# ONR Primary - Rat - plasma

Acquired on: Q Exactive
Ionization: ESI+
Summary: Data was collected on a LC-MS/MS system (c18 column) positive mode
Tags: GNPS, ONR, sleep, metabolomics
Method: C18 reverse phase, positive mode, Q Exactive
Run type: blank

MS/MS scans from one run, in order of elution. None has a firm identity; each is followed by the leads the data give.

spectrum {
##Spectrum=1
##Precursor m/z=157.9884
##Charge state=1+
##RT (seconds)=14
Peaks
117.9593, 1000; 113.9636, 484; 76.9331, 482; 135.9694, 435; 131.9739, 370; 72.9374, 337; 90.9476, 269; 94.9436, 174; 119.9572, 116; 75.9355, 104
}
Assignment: Likely inorganic or metal-containing ion.

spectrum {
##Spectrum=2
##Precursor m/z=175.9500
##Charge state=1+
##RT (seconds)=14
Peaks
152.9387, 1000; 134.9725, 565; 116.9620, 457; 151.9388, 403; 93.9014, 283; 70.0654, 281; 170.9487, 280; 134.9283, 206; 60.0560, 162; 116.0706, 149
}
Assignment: Likely inorganic or metal-containing ion.

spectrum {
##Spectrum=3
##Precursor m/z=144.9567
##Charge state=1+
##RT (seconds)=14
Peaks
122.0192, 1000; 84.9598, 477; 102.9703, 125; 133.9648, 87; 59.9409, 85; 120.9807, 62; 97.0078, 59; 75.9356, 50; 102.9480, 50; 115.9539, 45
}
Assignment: Likely inorganic or metal-containing ion.

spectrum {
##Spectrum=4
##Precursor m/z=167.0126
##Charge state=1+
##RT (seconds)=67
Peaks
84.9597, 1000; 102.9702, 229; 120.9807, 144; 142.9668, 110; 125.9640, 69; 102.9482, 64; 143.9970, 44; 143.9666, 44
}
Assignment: Likely inorganic or metal-containing ion.

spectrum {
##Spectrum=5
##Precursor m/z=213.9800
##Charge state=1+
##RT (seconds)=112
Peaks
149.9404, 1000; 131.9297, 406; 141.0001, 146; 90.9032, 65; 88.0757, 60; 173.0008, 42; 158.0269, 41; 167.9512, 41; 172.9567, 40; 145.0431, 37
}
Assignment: Likely inorganic or metal-containing ion.

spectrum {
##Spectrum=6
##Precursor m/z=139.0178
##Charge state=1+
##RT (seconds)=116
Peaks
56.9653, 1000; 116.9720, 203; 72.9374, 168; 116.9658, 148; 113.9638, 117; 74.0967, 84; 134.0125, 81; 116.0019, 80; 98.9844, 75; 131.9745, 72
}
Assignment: Likely inorganic or metal-containing ion.

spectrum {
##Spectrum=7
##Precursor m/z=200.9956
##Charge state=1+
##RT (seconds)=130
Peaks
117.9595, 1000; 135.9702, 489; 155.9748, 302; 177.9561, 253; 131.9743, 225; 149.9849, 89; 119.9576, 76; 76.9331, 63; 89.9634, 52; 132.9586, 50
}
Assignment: Likely inorganic or metal-containing ion.

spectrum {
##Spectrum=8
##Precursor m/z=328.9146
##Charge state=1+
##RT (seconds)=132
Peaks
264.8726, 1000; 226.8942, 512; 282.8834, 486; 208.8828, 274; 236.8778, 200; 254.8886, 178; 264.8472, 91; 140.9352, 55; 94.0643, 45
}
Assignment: Likely inorganic or metal-containing ion.

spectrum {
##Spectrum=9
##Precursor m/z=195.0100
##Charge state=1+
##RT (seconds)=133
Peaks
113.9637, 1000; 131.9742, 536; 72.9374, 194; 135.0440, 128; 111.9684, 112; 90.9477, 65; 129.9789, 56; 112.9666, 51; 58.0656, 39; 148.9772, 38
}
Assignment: Likely inorganic or metal-containing ion.

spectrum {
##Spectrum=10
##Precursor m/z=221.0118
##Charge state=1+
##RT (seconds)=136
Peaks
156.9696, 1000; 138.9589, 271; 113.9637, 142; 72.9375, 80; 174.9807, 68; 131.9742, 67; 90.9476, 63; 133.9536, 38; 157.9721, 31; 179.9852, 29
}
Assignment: Likely inorganic or metal-containing ion.

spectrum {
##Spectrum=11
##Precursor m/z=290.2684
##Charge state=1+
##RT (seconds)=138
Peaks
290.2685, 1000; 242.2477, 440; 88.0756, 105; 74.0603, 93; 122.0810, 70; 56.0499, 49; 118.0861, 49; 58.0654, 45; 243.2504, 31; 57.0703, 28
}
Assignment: Tentatively N,N-bis(2-hydroxyethyl)dodecan-1-amine oxide, CCCCCCCCCCCC[N+]([O-])(CCO)CCO or a related isomer (C16H35NO3, [M+H]+).
Annotated peaks: 290.2685 = C16H36NO3+ (precursor); 242.2477 = C15H32NO+ (CH4O2 lost); 122.0810 = C4H12NO3+ (C12H24 lost); 118.0861 = C5H12NO2+ (C11H24O lost); 88.0756 = C4H10NO+; 74.0603 = C3H8NO+; 58.0654 = C3H8N+; 57.0703 = C4H9+; 56.0499 = C3H6N+
Possible structures for C16H35NO3 [M+H]+ (probability): N,N-bis(2-hydroxyethyl)dodecan-1-amine oxide, CCCCCCCCCCCC[N+]([O-])(CCO)CCO, p=0.31; not listed, p=0.69

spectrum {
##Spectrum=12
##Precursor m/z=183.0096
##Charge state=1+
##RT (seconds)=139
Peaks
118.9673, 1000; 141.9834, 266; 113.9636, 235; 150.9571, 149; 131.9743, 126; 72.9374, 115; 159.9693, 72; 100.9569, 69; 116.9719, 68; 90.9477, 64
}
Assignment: Likely inorganic or metal-containing ion.

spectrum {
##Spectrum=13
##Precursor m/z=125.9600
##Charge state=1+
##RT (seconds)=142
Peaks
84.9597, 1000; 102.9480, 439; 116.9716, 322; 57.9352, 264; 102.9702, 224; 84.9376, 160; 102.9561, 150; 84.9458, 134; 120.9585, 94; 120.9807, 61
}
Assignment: Likely inorganic or metal-containing ion.

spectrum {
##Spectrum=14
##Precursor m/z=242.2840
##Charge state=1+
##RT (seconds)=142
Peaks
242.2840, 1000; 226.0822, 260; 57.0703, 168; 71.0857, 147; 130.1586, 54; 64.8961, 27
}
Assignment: Ion formula C16H36N+; adduct and structure open.
Annotated peaks: 242.2840 = C16H36N+ (precursor); 130.1586 = C8H20N+ (C8H16 lost); 71.0857 = C5H11+ (C11H25N lost); 57.0703 = C4H9+ (C12H27N lost)

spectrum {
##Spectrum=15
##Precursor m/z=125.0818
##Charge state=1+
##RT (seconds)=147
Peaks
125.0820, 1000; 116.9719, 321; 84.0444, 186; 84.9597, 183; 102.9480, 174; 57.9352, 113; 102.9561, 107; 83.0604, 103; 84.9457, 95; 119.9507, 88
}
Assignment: Ion formula probably C5H9N4+.

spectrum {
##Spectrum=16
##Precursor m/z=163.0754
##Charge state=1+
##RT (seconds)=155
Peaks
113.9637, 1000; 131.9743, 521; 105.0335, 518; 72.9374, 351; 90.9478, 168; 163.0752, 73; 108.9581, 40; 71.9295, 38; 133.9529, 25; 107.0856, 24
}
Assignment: Ion formula C10H11O2+; adduct and structure open. Much of the strong signal is not assigned to this ion.

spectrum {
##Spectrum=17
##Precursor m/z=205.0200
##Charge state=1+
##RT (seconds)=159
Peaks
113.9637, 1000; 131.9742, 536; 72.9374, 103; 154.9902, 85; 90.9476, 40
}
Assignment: Likely inorganic or metal-containing ion.

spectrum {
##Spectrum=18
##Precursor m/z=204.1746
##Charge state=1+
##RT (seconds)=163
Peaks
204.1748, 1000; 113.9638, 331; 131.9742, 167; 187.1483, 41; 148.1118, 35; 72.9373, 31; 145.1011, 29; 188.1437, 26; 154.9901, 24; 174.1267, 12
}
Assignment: Precursor loses NH3 to 187.1483, C4H8 to 148.1118.

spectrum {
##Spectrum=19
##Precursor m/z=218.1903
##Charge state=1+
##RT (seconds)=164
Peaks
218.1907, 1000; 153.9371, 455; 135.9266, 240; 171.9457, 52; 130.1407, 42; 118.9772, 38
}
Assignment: Likely inorganic or metal-containing ion.

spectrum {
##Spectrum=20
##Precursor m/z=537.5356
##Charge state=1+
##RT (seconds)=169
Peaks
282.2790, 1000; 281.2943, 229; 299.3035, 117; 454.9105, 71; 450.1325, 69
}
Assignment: Tentatively N-[2-(hexadecanoylamino)ethyl]hexadecanamide, CCCCCCCCCCCCCCCC(=O)NCCNC(=O)CCCCCCCCCCCCCCC or a related isomer (C34H68N2O2, [M+H]+).
Annotated peaks: 282.2790 = C18H36NO+; 281.2943 = C18H37N2+
Possible structures for C34H68N2O2 [M+H]+ (probability): N-[2-(hexadecanoylamino)ethyl]hexadecanamide, CCCCCCCCCCCCCCCC(=O)NCCNC(=O)CCCCCCCCCCCCCCC, p=0.58; not listed, p=0.42

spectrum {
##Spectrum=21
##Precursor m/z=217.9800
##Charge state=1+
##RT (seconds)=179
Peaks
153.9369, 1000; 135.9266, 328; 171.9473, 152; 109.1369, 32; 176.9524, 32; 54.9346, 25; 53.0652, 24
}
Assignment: Likely inorganic or metal-containing ion.

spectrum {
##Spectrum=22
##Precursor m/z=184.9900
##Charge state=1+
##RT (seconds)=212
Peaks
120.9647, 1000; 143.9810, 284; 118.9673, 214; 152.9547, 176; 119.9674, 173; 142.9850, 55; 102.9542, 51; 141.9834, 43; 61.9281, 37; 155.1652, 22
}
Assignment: Likely inorganic or metal-containing ion.

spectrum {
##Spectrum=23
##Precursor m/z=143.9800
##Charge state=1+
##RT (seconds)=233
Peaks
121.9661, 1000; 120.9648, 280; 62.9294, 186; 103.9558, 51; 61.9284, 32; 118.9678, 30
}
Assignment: Likely inorganic or metal-containing ion.

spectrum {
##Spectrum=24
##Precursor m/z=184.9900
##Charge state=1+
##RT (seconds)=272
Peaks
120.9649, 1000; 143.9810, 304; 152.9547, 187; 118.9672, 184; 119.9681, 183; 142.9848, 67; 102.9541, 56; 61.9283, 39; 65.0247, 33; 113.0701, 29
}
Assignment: Likely inorganic or metal-containing ion.

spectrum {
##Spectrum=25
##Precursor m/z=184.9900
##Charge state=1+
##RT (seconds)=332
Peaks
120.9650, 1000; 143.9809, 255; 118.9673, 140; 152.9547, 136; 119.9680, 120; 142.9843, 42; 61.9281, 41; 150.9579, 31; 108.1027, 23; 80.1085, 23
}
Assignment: Likely inorganic or metal-containing ion.

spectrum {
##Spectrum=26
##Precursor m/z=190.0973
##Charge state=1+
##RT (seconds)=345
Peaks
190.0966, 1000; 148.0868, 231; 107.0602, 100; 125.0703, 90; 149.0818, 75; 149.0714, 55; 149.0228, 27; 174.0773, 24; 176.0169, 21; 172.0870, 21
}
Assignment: Likely formula C10H11N3O ([M+H]+, ion C10H12N3O+).
Annotated peaks: 190.0966 = C10H12N3O+ (precursor); 172.0870 = C10H10N3+ (H2O lost); 149.0714 = C8H9N2O+ (C2H3N lost); 148.0868 = C8H10N3+ (C2H2O lost); 125.0703 = C6H9N2O+ (C4H3N lost); 107.0602 = C6H7N2+ (C4H5NO lost)
Possible structures for C10H11N3O [M+H]+ (probability): Cc1cc(C)n2c(=O)cc(C)nc2n1 (in silico), p=0.10; not listed, p=0.90

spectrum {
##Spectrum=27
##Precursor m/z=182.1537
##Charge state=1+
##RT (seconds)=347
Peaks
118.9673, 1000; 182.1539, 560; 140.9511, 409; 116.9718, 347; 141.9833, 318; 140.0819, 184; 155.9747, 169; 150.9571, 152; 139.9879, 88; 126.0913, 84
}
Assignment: Ion formula probably C11H20NO+. This spectrum alone may not be enough to confirm it. Much of the strong signal is not assigned to this ion.

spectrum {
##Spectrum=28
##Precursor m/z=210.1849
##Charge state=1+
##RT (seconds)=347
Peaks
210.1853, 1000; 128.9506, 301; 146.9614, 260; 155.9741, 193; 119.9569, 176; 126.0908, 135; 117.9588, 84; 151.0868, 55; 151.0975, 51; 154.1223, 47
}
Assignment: Ion formula probably C13H24NO+.

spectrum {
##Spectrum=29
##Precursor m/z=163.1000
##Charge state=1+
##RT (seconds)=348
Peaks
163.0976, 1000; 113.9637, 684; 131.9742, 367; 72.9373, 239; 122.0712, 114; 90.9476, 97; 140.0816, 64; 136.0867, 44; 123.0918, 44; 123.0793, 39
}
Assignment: No confident match or formula.

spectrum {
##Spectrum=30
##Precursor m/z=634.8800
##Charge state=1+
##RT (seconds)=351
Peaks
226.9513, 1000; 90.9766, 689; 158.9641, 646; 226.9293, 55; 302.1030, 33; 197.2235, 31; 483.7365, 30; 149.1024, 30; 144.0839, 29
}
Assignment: Likely inorganic or metal-containing ion.

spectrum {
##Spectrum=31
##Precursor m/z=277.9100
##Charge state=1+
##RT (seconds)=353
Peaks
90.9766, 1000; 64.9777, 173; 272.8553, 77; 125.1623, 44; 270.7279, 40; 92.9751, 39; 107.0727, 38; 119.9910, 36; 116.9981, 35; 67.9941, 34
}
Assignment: Likely inorganic or metal-containing ion.

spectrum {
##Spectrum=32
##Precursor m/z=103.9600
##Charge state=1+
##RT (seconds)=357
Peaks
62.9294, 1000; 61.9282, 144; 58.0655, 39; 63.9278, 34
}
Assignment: Likely inorganic or metal-containing ion.

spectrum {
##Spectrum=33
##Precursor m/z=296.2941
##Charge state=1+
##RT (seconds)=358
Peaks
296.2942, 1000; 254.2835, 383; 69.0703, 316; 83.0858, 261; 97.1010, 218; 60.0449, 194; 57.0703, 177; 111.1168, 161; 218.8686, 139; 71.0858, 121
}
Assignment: Precursor loses C2H2O to 254.2835. Formula candidates: C19H38NO+ 0.79. The first would be C19H37NO as [M+H]+. Under C19H38NO+: assigned ions: 254.2835 C17H36N+, 111.1168 C8H15+, 97.1010 C7H13+, 83.0858 C6H11+, 71.0858 C5H11+, 69.0703 C5H9+, 60.0449 C2H6NO+, 57.0703 C4H9+.

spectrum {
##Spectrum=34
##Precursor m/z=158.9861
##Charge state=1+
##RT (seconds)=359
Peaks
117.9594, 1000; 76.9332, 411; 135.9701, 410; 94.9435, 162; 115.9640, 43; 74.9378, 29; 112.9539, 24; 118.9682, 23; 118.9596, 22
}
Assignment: Likely inorganic or metal-containing ion.
